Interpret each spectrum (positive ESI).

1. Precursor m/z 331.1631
(331.161, 74) <C13H23N4O6+ precursor>; (313.151, 105) <C13H21N4O5+>; (256.129, 92) <C11H18N3O4+>; (203.103, 276) <C8H15N2O4+>; (187.108, 531) <C8H15N2O3+>; (175.119, 56) <C6H15N4O2+>; (159.077, 254) <C6H11N2O3+>; (155.082, 277) <C7H11N2O2+>
(129.102, 576) <C6H13N2O+>; (127.087, 483) <C6H11N2O+>; (86.097, 66) <C5H12N+>; (84.081, 243) <C5H10N+>; (84.044, 99) <C4H6NO+>; (70.066, 1000) <C4H8N+>
Assignment: Ion C13H23N4O6+, likely [M+H]+ of C13H22N4O6; structure open. Confidence 0.74. RT = 0.7 min

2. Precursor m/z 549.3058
(207.113, 45) <C11H15N2O2+>; (200.140, 72) <C9H18N3O2+>; (187.108, 158) <C8H15N2O3+>; (136.076, 87) <C8H10NO+>; (129.102, 1000) <C6H13N2O+>; (84.081, 193) <C5H10N+>; (70.066, 142) <C4H8N+>
Assignment: Tentatively CC(NC(=O)C1CCCN1C(=O)C(CCCCN)NC(=O)C(C)NC(=O)C(N)Cc1ccc(O)cc1)C(=O)O or a related isomer (C26H40N6O7, [M+H]+). Class: Polypeptides. Confidence 0.56. RT = 0.9 min.
Chance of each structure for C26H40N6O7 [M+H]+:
- 56% CC(NC(=O)C1CCCN1C(=O)C(CCCCN)NC(=O)C(C)NC(=O)C(N)Cc1ccc(O)cc1)C(=O)O
- 44% something else

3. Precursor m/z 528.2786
(342.186, 58); (244.131, 53) <C11H14N7+>; (223.156, 92) <C11H19N4O+>; (204.107, 116); (203.103, 325) <C8H15N2O4+>; (187.108, 96) <C8H15N2O3+>; (129.103, 100) <C6H13N2O+>; (111.075, 71)
(110.071, 425) <C5H8N3+>; (86.097, 111) <C5H12N+>; (84.081, 98) <C5H10N+>; (72.081, 135) <C4H10N+>; (71.069, 124); (70.066, 1000) <C4H8N+>
Assignment: Ion formula probably C22H38N7O8+. This ion alone may not settle the call. Confidence 0.58. RT = 1.0 min

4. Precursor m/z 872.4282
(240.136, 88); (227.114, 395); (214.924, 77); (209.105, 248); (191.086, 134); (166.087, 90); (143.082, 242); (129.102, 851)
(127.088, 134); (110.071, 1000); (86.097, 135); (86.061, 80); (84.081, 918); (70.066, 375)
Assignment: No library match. No confident formula. Fragments with one fitting formula: 143.082 C6H11N2O2+, 129.102 C6H13N2O+, 110.071 C5H8N3+, 86.097 C5H12N+, 86.061 C4H8NO+, 84.081 C5H10N+, 70.066 C4H8N+. RT = 1.1 min

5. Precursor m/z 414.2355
(414.234, 120) <C18H32N5O6+ precursor>; (258.145, 160) <C11H20N3O4+>; (244.130, 331) <C10H18N3O4+>; (187.108, 347) <C8H15N2O3+>; (169.097, 129) <C8H13N2O2+>; (155.082, 473) <C7H11N2O2+>; (143.118, 157) <C7H15N2O+>; (141.102, 131) <C7H13N2O+>
(129.102, 329) <C6H13N2O+>; (127.087, 457) <C6H11N2O+>; (86.097, 245) <C5H12N+>; (84.081, 204) <C5H10N+>; (72.081, 168) <C4H10N+>; (70.066, 1000) <C4H8N+>
Assignment: Tentatively CC(N)C(=O)NC(C(=O)NCC(=O)N1CCCC1C(=O)NC(C)C(=O)O)C(C)C or a related isomer (C18H31N5O6, [M+H]+). Class: Polypeptides. Confidence 0.51. RT = 1.1 min.
Chance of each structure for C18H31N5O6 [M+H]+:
- 39% CC(N)C(=O)NC(C(=O)NCC(=O)N1CCCC1C(=O)NC(C)C(=O)O)C(C)C
- 3% CC(NC(=O)C1CCCN1C(=O)CNC(=O)C(C)NC(=O)C(N)C(C)C)C(=O)O (in silico)
- 58% something else

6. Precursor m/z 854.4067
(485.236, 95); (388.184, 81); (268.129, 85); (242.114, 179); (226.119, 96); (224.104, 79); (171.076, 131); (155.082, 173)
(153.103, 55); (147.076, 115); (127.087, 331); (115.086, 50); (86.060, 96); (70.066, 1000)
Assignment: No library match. No confident formula. Fragments with one fitting formula: 171.076 C7H11N2O3+, 155.082 C7H11N2O2+, 153.103 C8H13N2O+, 147.076 C5H11N2O3+, 127.087 C6H11N2O+, 115.086 C5H11N2O+, 86.060 C4H8NO+, 70.066 C4H8N+. RT = 1.1 min

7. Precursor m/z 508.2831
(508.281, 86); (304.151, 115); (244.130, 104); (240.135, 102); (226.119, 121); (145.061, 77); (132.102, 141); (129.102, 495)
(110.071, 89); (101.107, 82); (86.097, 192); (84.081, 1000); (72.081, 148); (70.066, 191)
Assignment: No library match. No confident formula. Fragments with one fitting formula: 145.061 C5H9N2O3+, 132.102 C6H14NO2+, 129.102 C6H13N2O+, 110.071 C5H8N3+, 101.107 C5H13N2+, 86.097 C5H12N+, 84.081 C5H10N+, 72.081 C4H10N+, 70.066 C4H8N+. RT = 1.5 min

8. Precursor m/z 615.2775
(369.177, 56) <C16H25N4O6+>; (247.111, 839) <C18H15O+>; (240.134, 79) <C11H18N3O3+>; (222.124, 96) <C11H16N3O2+>; (209.093, 55) <C10H13N2O3+>; (195.113, 67) <C10H15N2O2+>; (181.097, 55) <C9H13N2O2+>; (157.134, 51) <C8H17N2O+>
(150.059, 142); (129.102, 317) <C6H13N2O+>; (116.071, 92) <C5H10NO2+>; (86.097, 141) <C5H12N+>; (84.081, 179) <C5H10N+>; (70.066, 1000) <C4H8N+>
Assignment: Ion formula probably C27H40N6NaO9+. This ion alone may not settle the call. Confidence 0.75. RT = 1.6 min

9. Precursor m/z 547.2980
(511.277, 165) <C24H39N4O8+>; (463.255, 231); (295.166, 263) <C15H23N2O4+>; (277.155, 165) <C15H21N2O3+>; (247.144, 361) <C14H19N2O2+>; (216.124, 1000) <C10H18NO4+>; (198.113, 299) <C10H16NO3+>; (183.149, 183) <C10H19N2O+>
(180.102, 359) <C10H14NO2+>; (150.092, 414) <C9H12NO+>; (86.097, 167) <C5H12N+>; (84.081, 171) <C5H10N+>; (72.081, 201) <C4H10N+>; (70.066, 669) <C4H8N+>
Assignment: Ion formula probably C24H43N4O10+. Confidence 0.74. RT = 1.9 min

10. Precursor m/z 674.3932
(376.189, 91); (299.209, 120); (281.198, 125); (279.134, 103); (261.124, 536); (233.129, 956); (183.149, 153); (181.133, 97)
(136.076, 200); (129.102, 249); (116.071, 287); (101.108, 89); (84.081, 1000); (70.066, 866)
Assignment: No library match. No confident formula. Fragments with one fitting formula: 136.076 C8H10NO+, 129.102 C6H13N2O+, 116.071 C5H10NO2+, 101.108 C5H13N2+, 84.081 C5H10N+, 70.066 C4H8N+. RT = 2.2 min

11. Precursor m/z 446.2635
(446.261, 261) <C19H36N5O7+ precursor>; (284.161, 134) <C13H22N3O4+>; (228.135, 167) <C10H18N3O3+>; (171.113, 118) <C8H15N2O2+>; (171.077, 682) <C7H11N2O3+>; (163.108, 163) <C6H15N2O3+>; (145.097, 256) <C6H13N2O2+>; (143.118, 135) <C7H15N2O+>
(143.082, 224) <C6H11N2O2+>; (128.071, 185) <C6H10NO2+>; (86.097, 1000) <C5H12N+>; (86.060, 170) <C4H8NO+>; (72.081, 173) <C4H10N+>; (70.066, 270) <C4H8N+>
Assignment: Ion C19H36N5O7+, likely [M+H]+ of C19H35N5O7; structure open. Confidence 0.77. RT = 2.2 min

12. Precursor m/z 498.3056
(498.304, 474) <C22H40N7O6+ precursor>; (257.161, 118) <C11H21N4O3+>; (197.128, 174) <C10H17N2O2+>; (175.119, 472) <C6H15N4O2+>; (158.093, 243) <C6H12N3O2+>; (142.098, 197) <C6H12N3O+>; (129.066, 82) <C5H9N2O2+>; (116.071, 121) <C5H10NO2+>
(115.087, 95) <C5H11N2O+>; (112.087, 89) <C5H10N3+>; (86.097, 246) <C5H12N+>; (72.081, 1000) <C4H10N+>; (70.066, 450) <C4H8N+>; (60.056, 121)
Assignment: Ion C22H40N7O6+, likely [M+H]+ of C22H39N7O6; structure open. Confidence 0.90. RT = 2.5 min.
Chance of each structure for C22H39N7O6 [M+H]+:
- 15% CCC(C)C(NC(=O)C(NC(=O)C1CCC(=O)N1)C(C)C)C(=O)NC(CCCNC(=N)N)C(=O)O (in silico)
- 3% CC(C)CC(NC(=O)C(NC(=O)C1CCC(=O)N1)C(C)C)C(=O)NC(CCCNC(=N)N)C(=O)O (in silico)
- 82% something else

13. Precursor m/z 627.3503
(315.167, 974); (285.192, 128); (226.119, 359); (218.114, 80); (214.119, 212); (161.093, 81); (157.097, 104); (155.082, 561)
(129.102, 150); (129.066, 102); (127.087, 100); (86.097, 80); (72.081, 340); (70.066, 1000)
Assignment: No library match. No confident formula. Fragments with one fitting formula: 161.093 C6H13N2O3+, 157.097 C7H13N2O2+, 155.082 C7H11N2O2+, 129.102 C6H13N2O+, 129.066 C5H9N2O2+, 127.087 C6H11N2O+, 86.097 C5H12N+, 72.081 C4H10N+, 70.066 C4H8N+. RT = 2.8 min

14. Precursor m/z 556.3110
(301.151, 970) <C12H21N4O5+>; (212.103, 106) <C9H14N3O3+>; (204.098, 82) <C7H14N3O4+>; (155.082, 447) <C7H11N2O2+>; (147.077, 43) <C5H11N2O3+>; (129.102, 61) <C6H13N2O+>; (127.087, 101) <C6H11N2O+>; (115.050, 40) <C4H7N2O2+>
(86.097, 52) <C5H12N+>; (84.081, 49) <C5H10N+>; (72.081, 288) <C4H10N+>; (70.066, 1000) <C4H8N+>
Assignment: Ion formula probably C24H42N7O8+. This ion alone may not settle the call. Confidence 0.62. RT = 2.8 min

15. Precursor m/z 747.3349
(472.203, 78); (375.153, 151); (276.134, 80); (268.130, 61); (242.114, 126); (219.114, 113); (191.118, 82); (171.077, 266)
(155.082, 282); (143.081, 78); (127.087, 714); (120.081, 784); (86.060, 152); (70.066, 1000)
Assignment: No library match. No confident formula. Fragments with one fitting formula: 171.077 C7H11N2O3+, 155.082 C7H11N2O2+, 143.081 C6H11N2O2+, 127.087 C6H11N2O+, 120.081 C8H10N+, 86.060 C4H8NO+, 70.066 C4H8N+. RT = 3.0 min

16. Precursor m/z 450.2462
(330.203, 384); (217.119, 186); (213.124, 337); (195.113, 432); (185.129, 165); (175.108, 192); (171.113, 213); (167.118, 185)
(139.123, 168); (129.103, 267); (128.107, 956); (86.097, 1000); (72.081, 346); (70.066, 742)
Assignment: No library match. Ranked ion formulas (unconfirmed): C19H36N3O9+ (97% of fragment height). Fragments with one fitting formula: 171.113 C8H15N2O2+, 167.118 C9H15N2O+, 139.123 C8H15N2+, 129.103 C6H13N2O+, 128.107 C7H14NO+, 86.097 C5H12N+, 72.081 C4H10N+, 70.066 C4H8N+. RT = 3.3 min

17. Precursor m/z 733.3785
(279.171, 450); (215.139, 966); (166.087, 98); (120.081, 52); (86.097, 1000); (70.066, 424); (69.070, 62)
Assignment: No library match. No confident formula. Fragments with one fitting formula: 120.081 C8H10N+, 86.097 C5H12N+, 70.066 C4H8N+, 69.070 C5H9+. RT = 3.4 min

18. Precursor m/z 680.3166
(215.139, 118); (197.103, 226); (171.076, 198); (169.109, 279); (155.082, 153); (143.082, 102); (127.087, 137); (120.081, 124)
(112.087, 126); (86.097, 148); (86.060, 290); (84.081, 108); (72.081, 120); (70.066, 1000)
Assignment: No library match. No confident formula. Fragments with one fitting formula: 171.076 C7H11N2O3+, 169.109 C7H13N4O+, 155.082 C7H11N2O2+, 143.082 C6H11N2O2+, 127.087 C6H11N2O+, 120.081 C8H10N+, 112.087 C5H10N3+, 86.097 C5H12N+, 86.060 C4H8NO+, 84.081 C5H10N+, 72.081 C4H10N+, 70.066 C4H8N+. RT = 3.4 min

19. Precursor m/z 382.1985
(251.103, 234) <C12H15N2O4+>; (223.108, 351) <C11H15N2O3+>; (219.134, 248) <C9H19N2O4+>; (178.086, 151) <C10H12NO2+>; (173.129, 70) <C8H17N2O2+>; (136.076, 1000) <C8H10NO+>; (132.102, 133) <C6H14NO2+>; (129.102, 72) <C6H13N2O+>
(110.071, 69) <C5H8N3+>; (86.097, 290) <C5H12N+>; (84.081, 72) <C5H10N+>; (72.081, 76) <C4H10N+>; (70.065, 249) <C4H8N+>; (60.045, 67) <C2H6NO+>
Assignment: Tentatively Tyr-Ser-Leu, CC(C)CC(NC(=O)C(CO)NC(=O)C(N)Cc1ccc(O)cc1)C(=O)O or a related isomer (C18H27N3O6, [M+H]+). Confidence 0.52. RT = 3.7 min.
Chance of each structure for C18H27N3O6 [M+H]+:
- 21% Tyr-Ser-Ile, CCC(C)C(NC(=O)C(CO)NC(=O)C(N)Cc1ccc(O)cc1)C(=O)O
- 16% Tyr-Ser-Leu, CC(C)CC(NC(=O)C(CO)NC(=O)C(N)Cc1ccc(O)cc1)C(=O)O
- 63% something else

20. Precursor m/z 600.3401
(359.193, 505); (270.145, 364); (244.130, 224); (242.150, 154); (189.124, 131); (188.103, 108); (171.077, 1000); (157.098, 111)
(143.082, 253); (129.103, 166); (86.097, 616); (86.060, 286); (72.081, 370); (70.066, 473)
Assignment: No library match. Ranked ion formulas (unconfirmed): C31H46N5O7+ (98% of fragment height). Fragments with one fitting formula: 171.077 C7H11N2O3+, 157.098 C7H13N2O2+, 143.082 C6H11N2O2+, 129.103 C6H13N2O+, 86.097 C5H12N+, 86.060 C4H8NO+, 72.081 C4H10N+, 70.066 C4H8N+. RT = 3.8 min

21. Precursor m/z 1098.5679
(324.157, 308); (227.104, 312); (213.161, 192) <C11H21N2O2+>; (199.108, 140) <C9H15N2O3+>; (197.129, 123) <C10H17N2O2+>; (195.113, 114) <C10H15N2O2+>; (185.165, 543) <C10H21N2O+>; (185.092, 149) <C8H13N2O3+>
(169.134, 132) <C9H17N2O+>; (157.098, 177) <C7H13N2O2+>; (102.055, 188) <C4H8NO2+>; (86.097, 737) <C5H12N+>; (72.081, 384) <C4H10N+>; (70.066, 1000) <C4H8N+>
Assignment: Ion C48H80N11O18+, likely [M+H]+ of C48H79N11O18; structure open. Confidence 0.75. RT = 4.5 min

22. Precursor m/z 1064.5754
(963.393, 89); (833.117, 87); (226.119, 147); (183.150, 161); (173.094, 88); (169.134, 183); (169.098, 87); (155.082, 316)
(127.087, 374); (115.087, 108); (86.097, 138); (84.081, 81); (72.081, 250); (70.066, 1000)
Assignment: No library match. No confident formula. Fragments with one fitting formula: 169.134 C9H17N2O+, 169.098 C8H13N2O2+, 155.082 C7H11N2O2+, 127.087 C6H11N2O+, 115.087 C5H11N2O+, 86.097 C5H12N+, 84.081 C5H10N+, 72.081 C4H10N+, 70.066 C4H8N+. RT = 4.8 min

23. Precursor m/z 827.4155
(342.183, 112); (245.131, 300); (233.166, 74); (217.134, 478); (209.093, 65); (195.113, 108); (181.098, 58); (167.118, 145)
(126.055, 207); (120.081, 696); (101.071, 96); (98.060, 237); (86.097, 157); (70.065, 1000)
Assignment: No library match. No confident formula. Fragments with one fitting formula: 167.118 C9H15N2O+, 126.055 C6H8NO2+, 120.081 C8H10N+, 101.071 C4H9N2O+, 98.060 C5H8NO+, 86.097 C5H12N+, 70.065 C4H8N+. RT = 5.8 min

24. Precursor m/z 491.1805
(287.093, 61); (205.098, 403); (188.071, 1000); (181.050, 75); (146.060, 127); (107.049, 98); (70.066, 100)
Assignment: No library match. No confident formula. Fragments with one fitting formula: 107.049 C7H7O+, 70.066 C4H8N+. RT = 6.9 min

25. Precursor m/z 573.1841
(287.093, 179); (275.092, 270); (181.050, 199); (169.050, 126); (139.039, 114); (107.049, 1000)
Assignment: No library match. Ranked ion formulas (unconfirmed): C26H29N4O11+ (85% of fragment height). Fragments with one fitting formula: 139.039 C7H7O3+, 107.049 C7H7O+. RT = 7.8 min

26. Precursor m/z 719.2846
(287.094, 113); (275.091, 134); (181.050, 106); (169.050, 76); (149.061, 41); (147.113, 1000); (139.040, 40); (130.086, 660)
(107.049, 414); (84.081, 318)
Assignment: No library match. No confident formula. Fragments with one fitting formula: 147.113 C6H15N2O2+, 130.086 C6H12NO2+, 107.049 C7H7O+, 84.081 C5H10N+. RT = 7.8 min

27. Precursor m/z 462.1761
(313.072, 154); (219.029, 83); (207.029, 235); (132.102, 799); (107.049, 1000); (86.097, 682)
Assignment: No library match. Ranked ion formulas (unconfirmed): C23H28NO9+ (86% of fragment height). If C23H28NO9+: peaks explained: 313.072 C17H13O6+, 219.029 C11H7O5+, 207.029 C10H7O5+, 107.049 C7H7O+. RT = 7.9 min

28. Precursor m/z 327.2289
(327.228, 195) <C17H31N2O4+ precursor>; (285.218, 84) <C15H29N2O3+>; (196.133, 209) <C11H18NO2+>; (168.139, 1000) <C10H18NO+>; (150.128, 42) <C10H16N+>; (126.128, 251) <C8H16N+>
Assignment: Ion formula probably C17H31N2O4+. Confidence 0.70. RT = 8.4 min

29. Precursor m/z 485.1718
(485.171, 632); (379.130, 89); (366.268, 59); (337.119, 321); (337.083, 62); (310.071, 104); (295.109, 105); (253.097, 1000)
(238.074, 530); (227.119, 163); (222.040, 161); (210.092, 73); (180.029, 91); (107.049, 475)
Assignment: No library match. Ranked ion formulas (unconfirmed): C28H25N2O6+ (85% of fragment height). If right, neutral C28H24N2O6, [M+H]+. If C28H25N2O6+: peaks explained: 379.130 C21H19N2O5+, 337.119 C19H17N2O4+, 337.083 C18H13N2O5+, 310.071 C17H12NO5+, 295.109 C17H15N2O3+, 253.097 C15H13N2O2+, 227.119 C14H15N2O+, 222.040 C10H8NO5+, 210.092 C14H12NO+, 180.029 C8H6NO4+, 107.049 C7H7O+. RT = 10.4 min

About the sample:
Instrument: Q Exactive
Preparation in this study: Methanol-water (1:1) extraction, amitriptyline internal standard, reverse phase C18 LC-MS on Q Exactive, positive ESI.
Run details: extract: methanol-water (1:1); setting: anaerobic; run type: medium control; medium: diluted BHI; method: C18 reverse phase, positive ESI, Q Exactive; treatment: phloretin; time: 6 h
Data set: Bacteroides thetaiotaomicron
Accession: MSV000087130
